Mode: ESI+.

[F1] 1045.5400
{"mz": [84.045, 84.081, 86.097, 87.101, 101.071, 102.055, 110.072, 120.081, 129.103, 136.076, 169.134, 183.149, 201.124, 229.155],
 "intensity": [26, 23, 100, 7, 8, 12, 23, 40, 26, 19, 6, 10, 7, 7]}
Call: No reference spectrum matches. No formula scored well. Low-mass fragments fit 110.072 C5H8N3+, 102.055 C4H8NO2+, 101.071 C4H9N2O+, 86.097 C5H12N+, 84.081 C5H10N+, 84.045 C4H6NO+. Often a marker: 110.072 (histidine immonium), 86.097 (leucine or isoleucine immonium), 84.081 (lysine or pipecolate immonium); isomers are possible. Retention time: 9.8 min.

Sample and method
Sample origin: Nostoc punctiforme
Mass spectrometer: Q Exactive
Study design: Nostoc punctiforme wild type and a pks2 knockout mutant were grown on nitrogen-replete (BG11) and nitrogen-free (BG110) agar. Colonies and surrounding agar were extracted to compare metabolite profiles between mutant and wild type.
Preparation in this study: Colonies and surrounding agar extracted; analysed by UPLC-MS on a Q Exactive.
Strain: ATCC 29133 (PCC 73102)
Genotype: pks2 knockout
Data set: Nostoc punctiforme ATCC 29133
Accession: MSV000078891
